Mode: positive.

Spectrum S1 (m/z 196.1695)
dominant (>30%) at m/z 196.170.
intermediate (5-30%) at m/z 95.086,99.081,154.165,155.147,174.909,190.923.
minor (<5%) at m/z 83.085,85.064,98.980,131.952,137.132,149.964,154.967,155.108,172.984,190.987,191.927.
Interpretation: Best ion formula, uncertain: C12H22NO+. Elutes at 663 s.

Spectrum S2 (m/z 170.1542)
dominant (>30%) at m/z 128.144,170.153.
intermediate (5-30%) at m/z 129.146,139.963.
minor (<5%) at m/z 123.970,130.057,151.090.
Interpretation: Ion formula C10H20NO+; adduct and structure open. A better scan would help confirm this. Elutes at 664 s.

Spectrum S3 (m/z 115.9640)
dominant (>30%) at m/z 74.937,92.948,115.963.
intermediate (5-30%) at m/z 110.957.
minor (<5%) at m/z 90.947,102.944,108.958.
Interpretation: Reads as inorganic or metal-containing ion. Elutes at 665 s.

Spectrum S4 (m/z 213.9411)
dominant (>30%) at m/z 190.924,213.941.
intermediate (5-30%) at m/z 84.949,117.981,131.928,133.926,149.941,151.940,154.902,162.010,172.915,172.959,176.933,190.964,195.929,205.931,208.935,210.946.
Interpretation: Reads as inorganic or metal-containing ion. Elutes at 665 s.

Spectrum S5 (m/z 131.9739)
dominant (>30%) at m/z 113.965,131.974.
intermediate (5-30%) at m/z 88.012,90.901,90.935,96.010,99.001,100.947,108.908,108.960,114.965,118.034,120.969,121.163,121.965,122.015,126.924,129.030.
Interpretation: Reads as inorganic or metal-containing ion. Elutes at 667 s.

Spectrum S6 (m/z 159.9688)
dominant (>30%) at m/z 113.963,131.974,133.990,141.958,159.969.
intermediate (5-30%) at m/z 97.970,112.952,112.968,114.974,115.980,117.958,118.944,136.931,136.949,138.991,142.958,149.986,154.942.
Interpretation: Reads as inorganic or metal-containing ion. Elutes at 667 s.

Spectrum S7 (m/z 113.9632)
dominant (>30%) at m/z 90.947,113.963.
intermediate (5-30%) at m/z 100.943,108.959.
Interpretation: Reads as inorganic or metal-containing ion. Elutes at 668 s.

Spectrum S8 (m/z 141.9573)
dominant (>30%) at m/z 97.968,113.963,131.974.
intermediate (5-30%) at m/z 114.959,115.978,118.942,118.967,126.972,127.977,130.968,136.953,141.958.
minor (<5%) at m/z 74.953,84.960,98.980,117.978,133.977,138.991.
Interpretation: Reads as inorganic or metal-containing ion. Elutes at 671 s.

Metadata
Organism or sample type: Homo sapiens
Instrument: maXis
Material: feces
Title: Danone fermentation study
